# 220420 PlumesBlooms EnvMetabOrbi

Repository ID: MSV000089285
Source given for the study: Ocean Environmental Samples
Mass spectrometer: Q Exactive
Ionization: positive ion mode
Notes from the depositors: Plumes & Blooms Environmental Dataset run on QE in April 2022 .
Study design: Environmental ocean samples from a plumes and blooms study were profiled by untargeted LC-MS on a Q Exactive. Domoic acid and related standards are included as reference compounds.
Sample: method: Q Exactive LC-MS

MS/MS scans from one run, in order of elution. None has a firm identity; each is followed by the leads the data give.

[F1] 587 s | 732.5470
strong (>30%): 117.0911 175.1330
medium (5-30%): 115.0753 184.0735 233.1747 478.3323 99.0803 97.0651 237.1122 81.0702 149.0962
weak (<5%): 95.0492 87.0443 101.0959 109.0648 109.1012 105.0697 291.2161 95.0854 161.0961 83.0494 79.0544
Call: Likely PPG (12), CC(O)COC(C)COC(C)COC(C)COC(C)COC(C)COC(C)COC(C)COC(C)COC(C)COC(C)COC(C)CO (C36H74O13, [M+NH4]+). Likely class: Organooxygen compounds. (p = 0.85).
Annotated peaks: 81.0702 = C6H9+; 87.0443 = C4H7O2+; 95.0492 = C6H7O+; 95.0854 = C7H11+; 97.0651 = C6H9O+; 99.0803 = C6H11O+; 101.0959 = C6H13O+; 105.0697 = C8H9+; 109.0648 = C7H9O+; 109.1012 = C8H13+; 115.0753 = C6H11O2+; 117.0911 = C6H13O2+; 149.0962 = C10H13O+; 175.1330 = C9H19O3+; 184.0735 = C9H12O4+•; 233.1747 = C12H25O4+; 237.1122 = C13H17O4+; 291.2161 = C15H31O5+
Ranked candidates for C36H74O13 [M+NH4]+: PPG (12), CC(O)COC(C)COC(C)COC(C)COC(C)COC(C)COC(C)COC(C)COC(C)COC(C)COC(C)COC(C)CO 85%; none of these 15%

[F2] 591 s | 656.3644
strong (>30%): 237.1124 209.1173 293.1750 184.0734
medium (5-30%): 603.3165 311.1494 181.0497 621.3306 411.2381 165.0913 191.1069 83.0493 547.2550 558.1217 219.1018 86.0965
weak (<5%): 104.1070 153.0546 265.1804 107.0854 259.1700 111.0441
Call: Ranked ion formulas (unconfirmed): C33H54NO12+, score 0.63. If C33H54NO12+: assigned ions: 603.3165 C33H47O10+, 411.2381 C22H35O7+, 311.1494 C16H23O6+, 293.1750 C17H25O4+, 237.1124 C13H17O4+, 219.1018 C13H15O3+, 209.1173 C12H17O3+, 191.1069 C12H15O2+, 181.0497 C9H9O4+, 165.0913 C10H13O2+, 83.0493 C5H7O+.

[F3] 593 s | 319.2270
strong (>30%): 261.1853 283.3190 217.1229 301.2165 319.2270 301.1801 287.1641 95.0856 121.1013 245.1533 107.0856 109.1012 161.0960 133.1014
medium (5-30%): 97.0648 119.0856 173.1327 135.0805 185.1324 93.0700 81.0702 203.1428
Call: Ion C20H31O3+, likely [M+H]+ of C20H30O3; structure open. (p = 0.71).
Annotated peaks: 81.0702 = C6H9+; 93.0700 = C7H9+; 95.0856 = C7H11+; 97.0648 = C6H9O+; 107.0856 = C8H11+; 109.1012 = C8H13+; 119.0856 = C9H11+; 121.1013 = C9H13+; 133.1014 = C10H13+; 135.0805 = C9H11O+; 161.0960 = C11H13O+; 173.1327 = C13H17+; 185.1324 = C14H17+; 203.1428 = C14H19O+; 217.1229 = C14H17O2+; 245.1533 = C16H21O2+ (loss of C4H10O); 261.1853 = C17H25O2+ (loss of C3H6O); 301.2165 = C20H29O2+ (loss of H2O); 319.2270 = C20H31O3+ precursor

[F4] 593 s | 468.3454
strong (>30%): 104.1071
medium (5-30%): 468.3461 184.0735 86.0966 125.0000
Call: Probably LPC O-15:0, C23H50NO6P, as [M+H]+. (p = 0.73).
Annotated peaks: 86.0966 = C5H12N+; 104.1071 = C5H14NO+; 125.0000 = C2H6O4P+; 184.0735 = C5H15NO4P+; 468.3461 = C23H51NO6P+ precursor

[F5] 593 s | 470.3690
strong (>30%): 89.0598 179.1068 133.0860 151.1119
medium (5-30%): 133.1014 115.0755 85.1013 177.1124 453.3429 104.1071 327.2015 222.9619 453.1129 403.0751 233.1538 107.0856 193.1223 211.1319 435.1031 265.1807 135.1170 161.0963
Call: Ion C23H52NO8+, likely [M+NH4]+ of C23H48O8; structure open. A better scan would help confirm this. (p = 0.90).
Annotated peaks: 85.1013 = C6H13+; 89.0598 = C4H9O2+; 107.0856 = C8H11+; 115.0755 = C6H11O2+; 133.0860 = C6H13O3+; 133.1014 = C10H13+; 135.1170 = C10H15+; 151.1119 = C10H15O+; 161.0963 = C11H13O+; 177.1124 = C8H17O4+; 179.1068 = C11H15O2+; 193.1223 = C12H17O2+; 233.1538 = C15H21O2+; 327.2015 = C14H31O8+; 453.3429 = C23H49O8+ (loss of NH3)
Ranked candidates for C23H48O8 [M+NH4]+: CCCCCCCCCOCCOCCOCCOCCOCCOCCOCCO 20%; none of these 80%

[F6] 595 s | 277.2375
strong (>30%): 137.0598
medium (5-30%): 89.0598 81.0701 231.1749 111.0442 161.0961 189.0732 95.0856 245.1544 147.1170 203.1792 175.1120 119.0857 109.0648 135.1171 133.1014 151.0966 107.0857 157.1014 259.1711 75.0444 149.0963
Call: Ion C15H33O4+, likely [M+H]+ of C15H32O4; structure open.

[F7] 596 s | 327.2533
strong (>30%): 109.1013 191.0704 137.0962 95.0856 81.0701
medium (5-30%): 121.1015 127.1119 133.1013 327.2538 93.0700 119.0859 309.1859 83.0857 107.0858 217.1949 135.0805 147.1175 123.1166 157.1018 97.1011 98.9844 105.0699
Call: Ion C19H35O4+, likely [M+H]+ of C19H34O4; structure open. (p = 0.85).
Annotated peaks: 81.0701 = C6H9+; 83.0857 = C6H11+; 93.0700 = C7H9+; 95.0856 = C7H11+; 97.1011 = C7H13+; 105.0699 = C8H9+; 107.0858 = C8H11+; 109.1013 = C8H13+; 119.0859 = C9H11+; 121.1015 = C9H13+; 123.1166 = C9H15+; 127.1119 = C8H15O+; 133.1013 = C10H13+; 135.0805 = C9H11O+; 137.0962 = C9H13O+; 147.1175 = C11H15+; 157.1018 = C12H13+; 217.1949 = C16H25+; 327.2538 = C19H35O4+ precursor

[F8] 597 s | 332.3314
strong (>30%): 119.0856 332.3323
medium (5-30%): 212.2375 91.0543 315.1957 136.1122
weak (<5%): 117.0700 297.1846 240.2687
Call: [M]+ of C23H42N; probably dodecyl-[(4-ethylphenyl)methyl]-dimethylazanium, CCCCCCCCCCCC[N+](C)(C)Cc1ccc(CC)cc1 or a near isomer. (p = 0.71).
Annotated peaks: 91.0543 = C7H7+; 119.0856 = C9H11+; 136.1122 = C9H14N+; 212.2375 = C14H30N+; 332.3323 = C23H42N+ precursor
Ranked candidates for C23H42N [M]+: dodecyl-[(4-ethylphenyl)methyl]-dimethylazanium, CCCCCCCCCCCC[N+](C)(C)Cc1ccc(CC)cc1 71%; none of these 29%

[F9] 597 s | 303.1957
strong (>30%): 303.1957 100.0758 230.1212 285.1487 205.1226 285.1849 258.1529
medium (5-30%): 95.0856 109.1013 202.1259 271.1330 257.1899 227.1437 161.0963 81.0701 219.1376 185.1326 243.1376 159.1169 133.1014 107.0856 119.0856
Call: Ion formula probably C19H27O3+. (p = 0.85).
Annotated peaks: 81.0701 = C6H9+; 95.0856 = C7H11+; 107.0856 = C8H11+; 109.1013 = C8H13+; 119.0856 = C9H11+; 133.1014 = C10H13+; 159.1169 = C12H15+; 161.0963 = C11H13O+; 185.1326 = C14H17+; 205.1226 = C13H17O2+ (loss of C6H10O); 219.1376 = C14H19O2+ (loss of C5H8O); 227.1437 = C16H19O+ (loss of C3H8O2); 243.1376 = C16H19O2+ (loss of C3H8O); 257.1899 = C18H25O+ (loss of CH2O2); 285.1849 = C19H25O2+ (loss of H2O); 303.1957 = C19H27O3+ precursor
Ranked candidates for C19H26O3 [M+H]+: 5B-Androstane-3,11,17-trione, CC12CC(=O)C3C(CCC4CC(=O)CCC43C)C1CCC2=O 7%; 9alpha-hydroxy-androst-4-ene-3,17-dione, CC12CCC3(O)C(CCC4=CC(=O)CCC43C)C1CCC2=O 7%; none of these 86%

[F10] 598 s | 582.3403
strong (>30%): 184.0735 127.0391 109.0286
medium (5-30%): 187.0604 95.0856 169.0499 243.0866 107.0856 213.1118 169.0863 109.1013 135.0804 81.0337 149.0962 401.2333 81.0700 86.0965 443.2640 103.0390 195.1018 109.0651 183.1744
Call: Ranked ion formulas (unconfirmed): C27H53NO10P+, score 0.44; C32H49NNaO7+, score 0.12. Small ions: 169.0863 C9H13O3+, 169.0499 C8H9O4+, 149.0962 C10H13O+, 135.0804 C9H11O+, 127.0391 C6H7O3+, 109.1013 C8H13+, 109.0651 C7H9O+, 109.0286 C6H5O2+, 107.0856 C8H11+, 103.0390 C4H7O3+, 95.0856 C7H11+, 86.0965 C5H12N+, 81.0700 C6H9+, 81.0337 C5H5O+.

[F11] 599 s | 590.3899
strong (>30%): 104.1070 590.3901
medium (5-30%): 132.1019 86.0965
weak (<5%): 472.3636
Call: Ranked ion formulas (unconfirmed): C30H56NO10+, score 0.83. Small ions: 132.1019 C6H14NO2+, 104.1070 C5H14NO+, 86.0965 C5H12N+.

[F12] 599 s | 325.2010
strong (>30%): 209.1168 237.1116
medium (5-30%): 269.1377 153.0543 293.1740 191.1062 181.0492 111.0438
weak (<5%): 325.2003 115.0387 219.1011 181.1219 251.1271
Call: Ion C18H29O5+, likely [M+H]+ of C18H28O5; structure open. (p = 0.84).
Annotated peaks: 111.0438 = C6H7O2+; 153.0543 = C8H9O3+; 181.0492 = C9H9O4+; 191.1062 = C12H15O2+; 209.1168 = C12H17O3+; 237.1116 = C13H17O4+ (loss of C5H12O); 269.1377 = C14H21O5+ (loss of C4H8); 293.1740 = C17H25O4+ (loss of CH4O); 325.2003 = C18H29O5+ precursor

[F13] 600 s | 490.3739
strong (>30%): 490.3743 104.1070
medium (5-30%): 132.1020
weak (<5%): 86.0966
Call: [M+H]+ of C26H51NO7; probably LDGCC 16:0, CCCCCCCCCCCCCCCC(=O)OCC(O)COC(OCC[N+](C)(C)C)C(=O)[O-] or a near isomer. (p = 0.84).
Annotated peaks: 104.1070 = C5H14NO+; 132.1020 = C6H14NO2+; 490.3743 = C26H52NO7+ precursor
Ranked candidates for C26H51NO7 [M+H]+: LDGCC 16:0, CCCCCCCCCCCCCCCC(=O)OCC(O)COC(OCC[N+](C)(C)C)C(=O)[O-] 84%; none of these 16%

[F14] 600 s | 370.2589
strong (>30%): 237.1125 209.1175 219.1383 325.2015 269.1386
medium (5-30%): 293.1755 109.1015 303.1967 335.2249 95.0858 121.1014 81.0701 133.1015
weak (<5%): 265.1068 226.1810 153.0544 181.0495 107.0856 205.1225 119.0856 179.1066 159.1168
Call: Ion C20H36NO5+, likely [M+NH4]+ of C20H32O5; structure open. (p = 0.73).
Annotated peaks: 81.0701 = C6H9+; 95.0858 = C7H11+; 107.0856 = C8H11+; 109.1015 = C8H13+; 121.1014 = C9H13+; 133.1015 = C10H13+; 153.0544 = C8H9O3+; 181.0495 = C9H9O4+; 209.1175 = C12H17O3+; 226.1810 = C13H24NO2+; 269.1386 = C14H21O5+; 293.1755 = C17H25O4+ (loss of C3H11NO); 303.1967 = C19H27O3+ (loss of CH9NO2); 325.2015 = C18H29O5+ (loss of C2H7N)

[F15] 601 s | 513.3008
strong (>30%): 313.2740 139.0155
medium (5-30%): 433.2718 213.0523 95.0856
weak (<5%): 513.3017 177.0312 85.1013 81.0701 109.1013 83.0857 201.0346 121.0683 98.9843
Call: Ranked ion formulas (unconfirmed): C29H46NaO4S+, score 0.15. Small ions: 95.0856 C7H11+.

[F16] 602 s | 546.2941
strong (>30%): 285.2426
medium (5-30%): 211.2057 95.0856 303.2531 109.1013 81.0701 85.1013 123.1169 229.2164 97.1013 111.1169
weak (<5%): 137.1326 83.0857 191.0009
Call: Tentatively the lipid SQMG 14:0 (C23H44O11S, [M+NH4]+). (p = 0.67).
Annotated peaks: 81.0701 = C6H9+; 85.1013 = C6H13+; 95.0856 = C7H11+; 97.1013 = C7H13+; 109.1013 = C8H13+; 111.1169 = C8H15+; 123.1169 = C9H15+; 211.2057 = C14H27O+; 229.2164 = C14H29O2+; 285.2426 = C17H33O3+; 303.2531 = C17H35O4+

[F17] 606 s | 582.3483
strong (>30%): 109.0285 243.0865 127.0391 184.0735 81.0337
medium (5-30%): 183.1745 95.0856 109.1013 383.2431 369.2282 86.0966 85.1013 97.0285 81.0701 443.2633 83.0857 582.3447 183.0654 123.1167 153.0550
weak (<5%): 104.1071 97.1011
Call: Small ions: 153.0550 C8H9O3+, 127.0391 C6H7O3+, 123.1167 C9H15+, 109.1013 C8H13+, 109.0285 C6H5O2+, 97.0285 C5H5O2+, 95.0856 C7H11+, 86.0966 C5H12N+, 85.1013 C6H13+, 83.0857 C6H11+, 81.0701 C6H9+, 81.0337 C5H5O+.

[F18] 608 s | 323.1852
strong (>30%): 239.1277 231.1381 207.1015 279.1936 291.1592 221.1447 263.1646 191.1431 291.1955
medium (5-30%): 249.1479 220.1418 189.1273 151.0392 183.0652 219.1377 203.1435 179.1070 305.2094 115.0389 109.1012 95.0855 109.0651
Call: Ion C18H27O5+, likely [M+H]+ of C18H26O5; structure open. A better scan would help confirm this. (p = 0.81).
Annotated peaks: 95.0855 = C7H11+; 109.0651 = C7H9O+; 109.1012 = C8H13+; 115.0389 = C5H7O3+; 151.0392 = C8H7O3+; 179.1070 = C11H15O2+; 183.0652 = C9H11O4+; 189.1273 = C13H17O+; 191.1431 = C13H19O+; 203.1435 = C14H19O+; 207.1015 = C12H15O3+; 219.1377 = C14H19O2+; 231.1381 = C15H19O2+ (loss of C3H8O3); 239.1277 = C13H19O4+ (loss of C5H8O); 249.1479 = C15H21O3+ (loss of C3H6O2); 263.1646 = C16H23O3+ (loss of C2H4O2); 291.1592 = C17H23O4+ (loss of CH4O)

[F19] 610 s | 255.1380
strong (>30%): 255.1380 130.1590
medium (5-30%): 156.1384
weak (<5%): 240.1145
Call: Small ions: 130.1590 C8H20N+.

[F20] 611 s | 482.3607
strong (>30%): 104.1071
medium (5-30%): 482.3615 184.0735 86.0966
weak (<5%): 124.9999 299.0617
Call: Probably LPC O-16:0, C24H52NO6P, as [M+H]+. (p = 0.84).
Annotated peaks: 86.0966 = C5H12N+; 104.1071 = C5H14NO+; 124.9999 = C2H6O4P+; 184.0735 = C5H15NO4P+; 482.3615 = C24H53NO6P+ precursor

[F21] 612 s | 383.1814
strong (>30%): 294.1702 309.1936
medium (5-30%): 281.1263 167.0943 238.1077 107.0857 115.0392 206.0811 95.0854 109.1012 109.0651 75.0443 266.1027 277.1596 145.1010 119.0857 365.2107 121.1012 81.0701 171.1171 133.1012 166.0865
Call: Ranked ion formulas (unconfirmed): C18H27N2O7+, score 0.72. If C18H27N2O7+: fragments: 294.1702 C16H24NO4+, 266.1027 C13H16NO5+, 238.1077 C12H16NO4+, 206.0811 C11H12NO3+, 171.1171 C13H15+, 166.0865 C9H12NO2+, 145.1010 C11H13+, 133.1012 C10H13+, 121.1012 C9H13+, 119.0857 C9H11+, 115.0392 C5H7O3+, 109.1012 C8H13+, 109.0651 C7H9O+, 107.0857 C8H11+, 95.0854 C7H11+, 81.0701 C6H9+, 75.0443 C3H7O2+.

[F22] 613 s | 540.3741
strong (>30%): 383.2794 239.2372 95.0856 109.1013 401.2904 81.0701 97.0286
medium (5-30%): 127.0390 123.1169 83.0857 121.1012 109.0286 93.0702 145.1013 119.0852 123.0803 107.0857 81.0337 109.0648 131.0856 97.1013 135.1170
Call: Ion C26H54NO10+, likely [M+NH4]+ of C26H50O10; structure open. A better scan would help confirm this. (p = 0.92).
Annotated peaks: 81.0337 = C5H5O+; 81.0701 = C6H9+; 83.0857 = C6H11+; 93.0702 = C7H9+; 95.0856 = C7H11+; 97.0286 = C5H5O2+; 97.1013 = C7H13+; 107.0857 = C8H11+; 109.0286 = C6H5O2+; 109.0648 = C7H9O+; 109.1013 = C8H13+; 119.0852 = C9H11+; 121.1012 = C9H13+; 123.0803 = C8H11O+; 123.1169 = C9H15+; 127.0390 = C6H7O3+; 131.0856 = C10H11+; 135.1170 = C10H15+; 145.1013 = C11H13+; 239.2372 = C16H31O+
